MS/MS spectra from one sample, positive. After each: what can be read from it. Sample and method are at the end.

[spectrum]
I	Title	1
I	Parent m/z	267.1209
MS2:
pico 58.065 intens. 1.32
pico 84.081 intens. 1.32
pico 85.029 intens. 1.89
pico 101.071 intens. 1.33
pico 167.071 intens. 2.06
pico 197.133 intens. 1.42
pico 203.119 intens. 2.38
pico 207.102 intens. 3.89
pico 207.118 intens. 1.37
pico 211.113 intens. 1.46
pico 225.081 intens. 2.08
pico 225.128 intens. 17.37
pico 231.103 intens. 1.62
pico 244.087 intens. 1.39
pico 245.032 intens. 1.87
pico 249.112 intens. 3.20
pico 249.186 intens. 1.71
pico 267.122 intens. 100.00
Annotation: Best ion formula, uncertain: C18H19S+. Possibly formed in the source. Energy setting: 20.

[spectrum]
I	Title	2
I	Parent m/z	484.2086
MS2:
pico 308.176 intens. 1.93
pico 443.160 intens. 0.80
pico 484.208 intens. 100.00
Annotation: Likely formula C25H29N3O7 ([M+H]+, ion C25H30N3O7+). Likely class: Azoles. A better scan would help confirm this. Energy setting: 10.
Fragment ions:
  308.176 C19H22N3O+
  484.208 precursor
Possible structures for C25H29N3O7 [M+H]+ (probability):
  CCN(C(=O)Cc1c(-c2ccc(C)cc2)nc2ccc(C)cn12)C1OC(C(=O)O)C(O)C(O)C1O (in silico) (18%)
  other (82%)

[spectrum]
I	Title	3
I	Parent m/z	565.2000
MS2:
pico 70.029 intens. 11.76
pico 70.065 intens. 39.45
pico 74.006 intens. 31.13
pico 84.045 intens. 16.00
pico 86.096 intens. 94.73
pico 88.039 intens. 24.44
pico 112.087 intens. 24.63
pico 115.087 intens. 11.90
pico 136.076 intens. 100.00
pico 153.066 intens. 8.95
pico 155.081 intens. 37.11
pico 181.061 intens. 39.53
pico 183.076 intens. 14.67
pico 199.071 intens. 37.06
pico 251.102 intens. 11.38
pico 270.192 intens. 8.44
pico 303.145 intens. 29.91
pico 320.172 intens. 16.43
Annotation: Small ions: 155.081 C7H11N2O2+, 136.076 C8H10NO+, 115.087 C5H11N2O+, 112.087 C5H10N3+, 88.039 C3H6NO2+, 86.096 C5H12N+, 84.045 C4H6NO+, 70.065 C4H8N+, 70.029 C3H4NO+. Commonly read as 136.076 (tyrosine immonium), 86.096 (leucine or isoleucine immonium), 84.045 (glutamate or glutamine fragment), though other structures fit. No formula scored well. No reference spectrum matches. Energy setting: 40.

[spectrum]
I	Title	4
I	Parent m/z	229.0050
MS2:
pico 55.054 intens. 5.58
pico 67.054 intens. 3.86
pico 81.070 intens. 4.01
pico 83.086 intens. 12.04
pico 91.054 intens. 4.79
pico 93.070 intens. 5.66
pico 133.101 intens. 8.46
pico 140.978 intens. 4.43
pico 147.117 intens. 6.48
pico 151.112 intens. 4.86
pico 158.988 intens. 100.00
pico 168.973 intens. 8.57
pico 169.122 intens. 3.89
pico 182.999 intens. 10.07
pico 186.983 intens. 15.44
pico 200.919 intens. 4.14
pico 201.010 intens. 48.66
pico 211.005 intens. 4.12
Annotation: Neutral losses: CO to 201.010, CH2O2 to 182.999. No formula scored well. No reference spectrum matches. Energy setting: 25.

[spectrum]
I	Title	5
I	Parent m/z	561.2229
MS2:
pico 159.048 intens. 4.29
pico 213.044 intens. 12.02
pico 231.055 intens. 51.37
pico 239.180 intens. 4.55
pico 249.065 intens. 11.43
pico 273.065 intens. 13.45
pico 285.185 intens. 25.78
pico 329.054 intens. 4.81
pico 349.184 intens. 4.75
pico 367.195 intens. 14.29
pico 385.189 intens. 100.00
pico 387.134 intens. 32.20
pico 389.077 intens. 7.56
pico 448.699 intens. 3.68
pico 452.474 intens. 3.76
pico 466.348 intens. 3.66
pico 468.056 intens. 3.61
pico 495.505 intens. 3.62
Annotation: Formula candidates: C23H37N4O10S+ (80% of fragment height). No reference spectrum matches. Energy setting: 25.

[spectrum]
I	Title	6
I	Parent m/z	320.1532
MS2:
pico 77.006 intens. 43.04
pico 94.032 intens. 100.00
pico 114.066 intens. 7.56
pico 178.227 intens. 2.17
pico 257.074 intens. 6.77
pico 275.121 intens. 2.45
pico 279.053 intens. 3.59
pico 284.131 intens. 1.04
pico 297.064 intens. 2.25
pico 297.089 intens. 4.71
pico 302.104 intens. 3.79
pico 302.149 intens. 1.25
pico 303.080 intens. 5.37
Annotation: Small ions: 114.066 C4H8N3O+. Formula candidates: C14H26NO5S+ (45% of fragment height). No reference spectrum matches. Energy setting: 15.

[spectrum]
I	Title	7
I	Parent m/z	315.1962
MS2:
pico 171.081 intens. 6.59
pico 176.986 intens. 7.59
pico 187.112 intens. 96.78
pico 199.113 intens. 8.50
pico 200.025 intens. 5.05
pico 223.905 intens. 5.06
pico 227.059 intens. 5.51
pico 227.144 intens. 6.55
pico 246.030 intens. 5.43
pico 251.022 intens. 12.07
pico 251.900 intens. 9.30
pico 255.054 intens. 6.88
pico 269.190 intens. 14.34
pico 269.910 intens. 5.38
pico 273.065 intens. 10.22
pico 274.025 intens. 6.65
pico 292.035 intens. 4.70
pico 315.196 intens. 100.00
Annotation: Tentatively CC(C)c1ccc2c(c1)C(=O)CC1C(C)(C(=O)O)CCCC21C or a related isomer (C20H26O3, [M+H]+). Energy setting: 25.
Fragment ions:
  171.081 C12H11O+
  187.112 C13H15O+
  199.113 C14H15O+
  227.144 C16H19O+ loss of C4H8O2
  269.190 C19H25O+ loss of CH2O2
  315.196 precursor
Possible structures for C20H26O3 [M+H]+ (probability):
  CC(C)c1ccc2c(c1)C(=O)CC1C(C)(C(=O)O)CCCC21C (40%)
  CC(C)c1ccc2c(c1)C(=O)CC1C(C)(OC=O)CCCC21C (7%)
  other (53%)

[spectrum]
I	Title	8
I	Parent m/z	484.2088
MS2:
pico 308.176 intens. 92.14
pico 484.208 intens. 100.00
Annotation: Likely formula C25H29N3O7 ([M+H]+, ion C25H30N3O7+). A better scan would help confirm this. Energy setting: 20.
Fragment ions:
  308.176 C19H22N3O+
  484.208 precursor
Possible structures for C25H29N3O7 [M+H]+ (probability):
  CCN(C(=O)Cc1c(-c2ccc(C)cc2)nc2ccc(C)cn12)C1OC(C(=O)O)C(O)C(O)C1O (in silico) (18%)
  other (82%)

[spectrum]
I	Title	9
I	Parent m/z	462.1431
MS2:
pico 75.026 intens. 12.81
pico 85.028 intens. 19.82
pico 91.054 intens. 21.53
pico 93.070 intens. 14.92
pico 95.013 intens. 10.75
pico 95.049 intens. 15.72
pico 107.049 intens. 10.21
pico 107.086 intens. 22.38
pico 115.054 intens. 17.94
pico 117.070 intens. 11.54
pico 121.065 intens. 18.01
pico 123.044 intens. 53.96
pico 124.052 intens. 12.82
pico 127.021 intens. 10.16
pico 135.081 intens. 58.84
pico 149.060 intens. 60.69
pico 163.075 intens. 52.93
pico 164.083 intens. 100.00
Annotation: Best ion formula, uncertain: C19H28NO10S+. A better scan would help confirm this. Energy setting: 80.
Fragment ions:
  75.026 C3H7S+
  85.028 C4H5O2+
  91.054 C7H7+
  93.070 C7H9+
  95.013 C5H3O2+
  95.049 C6H7O+
  107.049 C7H7O+
  107.086 C8H11+
  115.054 C9H7+
  117.070 C9H9+
  121.065 C8H9O+
  123.044 C7H7O2+
  124.052 C7H8O2+•
  127.021 C6H7OS+
  135.081 C9H11O+
  149.060 C9H9O2+
  163.075 C10H11O2+
  164.083 C10H12O2+•

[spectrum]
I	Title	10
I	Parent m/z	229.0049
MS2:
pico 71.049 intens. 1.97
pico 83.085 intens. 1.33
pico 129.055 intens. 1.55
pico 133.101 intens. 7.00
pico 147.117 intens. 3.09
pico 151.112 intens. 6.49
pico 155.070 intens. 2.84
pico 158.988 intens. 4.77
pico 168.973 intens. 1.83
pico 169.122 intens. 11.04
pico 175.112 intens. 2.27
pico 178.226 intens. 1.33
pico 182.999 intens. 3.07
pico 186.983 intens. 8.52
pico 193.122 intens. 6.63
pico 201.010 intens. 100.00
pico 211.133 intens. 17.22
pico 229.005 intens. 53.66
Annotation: Neutral losses: CO to 201.010. No formula scored well. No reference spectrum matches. Energy setting: 10.

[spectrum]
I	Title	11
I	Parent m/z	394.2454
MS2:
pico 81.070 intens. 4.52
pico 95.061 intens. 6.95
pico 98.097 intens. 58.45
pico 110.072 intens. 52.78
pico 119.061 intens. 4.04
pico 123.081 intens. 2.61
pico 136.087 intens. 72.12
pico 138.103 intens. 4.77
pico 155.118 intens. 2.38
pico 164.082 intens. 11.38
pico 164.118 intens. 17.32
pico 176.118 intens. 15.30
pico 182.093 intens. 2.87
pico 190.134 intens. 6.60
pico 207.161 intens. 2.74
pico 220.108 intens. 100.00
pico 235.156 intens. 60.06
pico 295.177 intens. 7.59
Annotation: Likely formula C19H31N5O4 ([M+H]+, ion C19H32N5O4+). Energy setting: 40.
Fragment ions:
  81.070 C6H9+
  95.061 C5H7N2+
  98.097 C6H12N+
  110.072 C5H8N3+
  119.061 C7H7N2+
  136.087 C7H10N3+
  138.103 C7H12N3+
  164.082 C8H10N3O+
  164.118 C9H14N3+
  176.118 C10H14N3+
  190.134 C11H16N3+
  220.108 C11H14N3O2+
  235.156 C12H19N4O+
  295.177 C14H23N4O3+ loss of C5H9NO

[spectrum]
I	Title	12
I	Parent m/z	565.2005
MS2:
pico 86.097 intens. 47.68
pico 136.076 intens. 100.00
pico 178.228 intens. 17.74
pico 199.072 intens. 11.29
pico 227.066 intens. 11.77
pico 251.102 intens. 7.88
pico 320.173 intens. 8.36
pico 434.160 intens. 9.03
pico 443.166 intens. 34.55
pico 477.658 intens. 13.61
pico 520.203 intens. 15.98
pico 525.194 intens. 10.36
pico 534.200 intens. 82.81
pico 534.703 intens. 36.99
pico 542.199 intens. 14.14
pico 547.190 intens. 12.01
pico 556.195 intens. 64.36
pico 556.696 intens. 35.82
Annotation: Neutral losses: H2O to 547.190. Small ions: 136.076 C8H10NO+, 86.097 C5H12N+. Commonly read as 136.076 (tyrosine immonium), 86.097 (leucine or isoleucine immonium), though other structures fit. No formula scored well. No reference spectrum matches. Energy setting: 15.

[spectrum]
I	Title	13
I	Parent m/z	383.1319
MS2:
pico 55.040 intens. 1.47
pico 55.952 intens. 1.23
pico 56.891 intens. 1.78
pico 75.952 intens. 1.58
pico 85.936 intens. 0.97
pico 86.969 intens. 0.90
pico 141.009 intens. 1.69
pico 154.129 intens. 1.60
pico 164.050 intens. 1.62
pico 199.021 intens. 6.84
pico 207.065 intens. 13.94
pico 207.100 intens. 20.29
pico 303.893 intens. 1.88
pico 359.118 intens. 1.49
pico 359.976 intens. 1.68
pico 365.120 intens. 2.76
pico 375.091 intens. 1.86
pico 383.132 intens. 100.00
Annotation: Likely formula C16H24O9 ([M+Na]+, ion C16H24NaO9+). A better scan would help confirm this. Energy setting: 10.
Fragment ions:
  86.969 NaO4+
  199.021 C6H8NaO6+
  207.065 C11H11O4+
  207.100 C10H16NaO3+
  365.120 C16H22NaO8+ loss of H2O
  383.132 precursor

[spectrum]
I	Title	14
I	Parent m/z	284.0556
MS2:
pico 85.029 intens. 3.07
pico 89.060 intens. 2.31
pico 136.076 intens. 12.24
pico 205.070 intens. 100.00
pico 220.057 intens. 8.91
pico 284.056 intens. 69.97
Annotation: Tentatively Cc1c(OCC(F)(F)F)ccnc1CS(C)(=O)=O (C10H12F3NO3S, [M+H]+). Likely class: Pyridines and derivatives. Energy setting: 25.
Fragment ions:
  136.076 C8H10NO+
  205.070 C9H10F3NO+•
  220.057 C9H9F3NO2+ loss of CH4OS
  284.056 precursor
Possible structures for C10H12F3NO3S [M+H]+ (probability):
  Cc1c(OCC(F)(F)F)ccnc1CS(C)(=O)=O (56%)
  Cc1c(OCC(F)(F)F)ccnc1CS(=O)CO (8%)
  other (36%)

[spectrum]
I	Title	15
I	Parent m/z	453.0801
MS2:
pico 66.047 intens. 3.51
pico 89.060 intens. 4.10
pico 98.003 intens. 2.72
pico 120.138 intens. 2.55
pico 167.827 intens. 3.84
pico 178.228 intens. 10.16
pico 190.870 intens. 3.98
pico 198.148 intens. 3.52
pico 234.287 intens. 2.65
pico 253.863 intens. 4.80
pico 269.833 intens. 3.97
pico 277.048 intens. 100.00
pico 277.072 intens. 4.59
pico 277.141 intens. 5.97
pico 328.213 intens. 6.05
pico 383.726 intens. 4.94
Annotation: Likely formula C21H18O10 ([M+Na]+, ion C21H18NaO10+). A better scan would help confirm this. Energy setting: 30.
Fragment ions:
  89.060 C4H9O2+
  277.048 C15H10NaO4+
  277.072 C14H13O6+

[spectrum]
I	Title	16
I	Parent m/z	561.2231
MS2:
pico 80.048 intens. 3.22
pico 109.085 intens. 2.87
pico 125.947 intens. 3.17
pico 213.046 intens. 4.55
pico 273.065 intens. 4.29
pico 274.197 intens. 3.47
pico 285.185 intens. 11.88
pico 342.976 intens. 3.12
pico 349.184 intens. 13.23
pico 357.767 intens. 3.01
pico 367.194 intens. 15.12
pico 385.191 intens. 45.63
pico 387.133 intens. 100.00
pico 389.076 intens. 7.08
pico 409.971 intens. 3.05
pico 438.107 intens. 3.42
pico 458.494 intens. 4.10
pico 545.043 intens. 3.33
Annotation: Neutral losses: C6H8O6 to 385.191. Formula candidates: C23H37N4O10S+ (68% of fragment height). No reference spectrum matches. Energy setting: 20.

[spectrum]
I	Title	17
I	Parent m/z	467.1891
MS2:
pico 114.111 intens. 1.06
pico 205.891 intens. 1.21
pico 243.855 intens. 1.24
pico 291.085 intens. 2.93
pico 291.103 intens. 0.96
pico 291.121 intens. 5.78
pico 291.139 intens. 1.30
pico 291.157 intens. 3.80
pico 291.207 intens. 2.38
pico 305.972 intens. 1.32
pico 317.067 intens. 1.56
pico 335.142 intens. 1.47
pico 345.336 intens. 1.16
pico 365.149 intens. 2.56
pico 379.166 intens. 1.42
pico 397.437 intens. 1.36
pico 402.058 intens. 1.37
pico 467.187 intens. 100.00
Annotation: Best ion formula, uncertain: C21H32NaO10+. Energy setting: 25.

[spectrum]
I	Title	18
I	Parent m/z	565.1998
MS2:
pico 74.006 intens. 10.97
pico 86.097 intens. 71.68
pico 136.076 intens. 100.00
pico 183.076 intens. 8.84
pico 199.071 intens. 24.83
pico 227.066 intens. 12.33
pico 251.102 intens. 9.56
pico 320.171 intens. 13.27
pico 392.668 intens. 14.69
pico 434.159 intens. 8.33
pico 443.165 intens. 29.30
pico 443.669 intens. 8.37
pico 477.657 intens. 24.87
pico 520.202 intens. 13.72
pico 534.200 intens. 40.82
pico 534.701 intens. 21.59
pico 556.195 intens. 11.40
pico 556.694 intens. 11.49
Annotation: Small ions: 136.076 C8H10NO+, 86.097 C5H12N+. Commonly read as 136.076 (tyrosine immonium), 86.097 (leucine or isoleucine immonium), though other structures fit. No formula scored well. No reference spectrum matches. Energy setting: 20.

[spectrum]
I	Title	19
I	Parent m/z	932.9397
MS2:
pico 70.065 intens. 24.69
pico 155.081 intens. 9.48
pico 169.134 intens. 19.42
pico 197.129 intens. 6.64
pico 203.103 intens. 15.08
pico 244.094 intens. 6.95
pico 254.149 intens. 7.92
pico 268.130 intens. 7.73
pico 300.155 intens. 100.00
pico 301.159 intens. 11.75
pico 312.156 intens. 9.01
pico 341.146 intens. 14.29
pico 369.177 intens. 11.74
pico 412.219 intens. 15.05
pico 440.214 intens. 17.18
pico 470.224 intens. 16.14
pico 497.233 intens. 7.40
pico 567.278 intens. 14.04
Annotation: Small ions: 169.134 C9H17N2O+, 155.081 C7H11N2O2+, 70.065 C4H8N+. Commonly read as 70.065 (proline immonium), though other structures fit. No formula scored well. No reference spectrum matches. Energy setting: 25.

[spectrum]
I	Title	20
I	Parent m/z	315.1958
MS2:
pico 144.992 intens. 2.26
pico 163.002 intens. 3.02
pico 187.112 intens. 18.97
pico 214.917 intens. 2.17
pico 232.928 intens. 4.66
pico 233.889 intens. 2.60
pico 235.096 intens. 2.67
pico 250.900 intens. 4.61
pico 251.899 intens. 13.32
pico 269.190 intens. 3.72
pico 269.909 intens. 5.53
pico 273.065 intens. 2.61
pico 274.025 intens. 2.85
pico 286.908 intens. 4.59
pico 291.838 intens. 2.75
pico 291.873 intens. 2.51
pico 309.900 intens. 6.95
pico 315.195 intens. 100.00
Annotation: Tentatively CC(C)c1ccc2c(c1)C(=O)CC1C(C)(C(=O)O)CCCC21C or a related isomer (C20H26O3, [M+H]+). Energy setting: 15.

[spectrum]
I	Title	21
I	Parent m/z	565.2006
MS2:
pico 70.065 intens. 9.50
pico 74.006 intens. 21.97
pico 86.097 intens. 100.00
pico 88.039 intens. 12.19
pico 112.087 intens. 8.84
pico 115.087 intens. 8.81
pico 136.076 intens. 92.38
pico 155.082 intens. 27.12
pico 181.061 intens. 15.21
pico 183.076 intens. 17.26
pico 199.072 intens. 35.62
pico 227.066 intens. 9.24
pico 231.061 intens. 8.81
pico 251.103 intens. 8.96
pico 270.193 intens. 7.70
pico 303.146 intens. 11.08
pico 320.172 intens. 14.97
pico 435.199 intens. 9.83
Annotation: Small ions: 155.082 C7H11N2O2+, 136.076 C8H10NO+, 115.087 C5H11N2O+, 112.087 C5H10N3+, 88.039 C3H6NO2+, 86.097 C5H12N+, 70.065 C4H8N+. Commonly read as 136.076 (tyrosine immonium), 86.097 (leucine or isoleucine immonium), though other structures fit. No formula scored well. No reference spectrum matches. Energy setting: 30.

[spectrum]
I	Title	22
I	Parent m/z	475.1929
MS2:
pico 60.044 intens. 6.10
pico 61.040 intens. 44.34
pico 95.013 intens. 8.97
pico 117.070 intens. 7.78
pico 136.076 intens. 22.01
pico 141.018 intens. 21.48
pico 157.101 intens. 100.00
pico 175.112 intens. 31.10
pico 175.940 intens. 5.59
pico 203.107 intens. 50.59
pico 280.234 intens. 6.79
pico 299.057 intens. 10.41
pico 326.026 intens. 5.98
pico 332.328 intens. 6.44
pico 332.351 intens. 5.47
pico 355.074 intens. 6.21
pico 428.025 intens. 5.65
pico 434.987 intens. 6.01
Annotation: Formula candidates: C20H31N2O11+ (66% of fragment height). If C20H31N2O11+: assigned ions: 203.107 C13H15O2+, 175.112 C12H15O+, 157.101 C12H13+, 141.018 C6H5O4+, 136.076 C8H10NO+, 117.070 C9H9+, 95.013 C5H3O2+, 60.044 C2H6NO+. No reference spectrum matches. Energy setting: 50.

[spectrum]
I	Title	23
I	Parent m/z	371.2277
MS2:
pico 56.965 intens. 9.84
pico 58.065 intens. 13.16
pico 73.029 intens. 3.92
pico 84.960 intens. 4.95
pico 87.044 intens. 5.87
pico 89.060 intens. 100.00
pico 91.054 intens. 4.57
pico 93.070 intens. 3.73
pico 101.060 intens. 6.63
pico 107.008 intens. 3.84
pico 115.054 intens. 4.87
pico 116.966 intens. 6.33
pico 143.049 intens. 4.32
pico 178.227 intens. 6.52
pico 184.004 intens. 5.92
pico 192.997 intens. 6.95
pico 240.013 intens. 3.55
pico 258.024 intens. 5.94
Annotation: Likely Octaethylene glycol, OCCOCCOCCOCCOCCOCCOCCOCCO (C16H34O9, [M+H]+). Likely class: Organooxygen compounds. A better scan would help confirm this. Energy setting: 60.
Fragment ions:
  87.044 C4H7O2+
  89.060 C4H9O2+ from *CCOCCO
  91.054 C7H7+
  101.060 C5H9O2+
  115.054 C9H7+
  143.049 C10H7O+
Possible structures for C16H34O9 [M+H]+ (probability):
  Octaethylene glycol, OCCOCCOCCOCCOCCOCCOCCOCCO (75%)
  other (25%)

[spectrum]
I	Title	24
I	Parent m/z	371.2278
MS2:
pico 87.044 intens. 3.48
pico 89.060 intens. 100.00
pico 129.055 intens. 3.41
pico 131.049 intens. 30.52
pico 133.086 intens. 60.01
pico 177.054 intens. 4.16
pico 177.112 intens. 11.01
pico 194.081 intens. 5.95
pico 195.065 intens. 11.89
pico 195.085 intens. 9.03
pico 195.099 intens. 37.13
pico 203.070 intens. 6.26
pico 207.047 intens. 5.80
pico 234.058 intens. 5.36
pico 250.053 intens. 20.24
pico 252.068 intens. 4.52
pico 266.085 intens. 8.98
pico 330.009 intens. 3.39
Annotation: [M+H]+ of C16H34O9; probably Octaethylene glycol, OCCOCCOCCOCCOCCOCCOCCOCCO or a near isomer. Energy setting: 25.
Fragment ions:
  89.060 C4H9O2+
  131.049 C9H7O+
  133.086 C6H13O3+
  177.054 C10H9O3+
  177.112 C8H17O4+
  195.065 C10H11O4+
Possible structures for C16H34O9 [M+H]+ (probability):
  Octaethylene glycol, OCCOCCOCCOCCOCCOCCOCCOCCO (27%)
  other (73%)

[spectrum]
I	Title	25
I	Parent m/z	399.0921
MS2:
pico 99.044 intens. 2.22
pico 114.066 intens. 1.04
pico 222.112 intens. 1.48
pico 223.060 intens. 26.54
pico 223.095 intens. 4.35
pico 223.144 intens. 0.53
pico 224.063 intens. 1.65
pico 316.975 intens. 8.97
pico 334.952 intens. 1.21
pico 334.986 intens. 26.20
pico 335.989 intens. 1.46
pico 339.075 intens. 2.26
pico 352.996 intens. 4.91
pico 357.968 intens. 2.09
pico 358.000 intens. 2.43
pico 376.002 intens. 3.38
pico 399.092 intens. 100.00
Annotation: Neutral losses: C6H8O6 to 223.060. Small ions: 99.044 C5H7O2+. No formula scored well. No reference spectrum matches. Energy setting: 10.

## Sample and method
Study organism: Homo sapiens
Title: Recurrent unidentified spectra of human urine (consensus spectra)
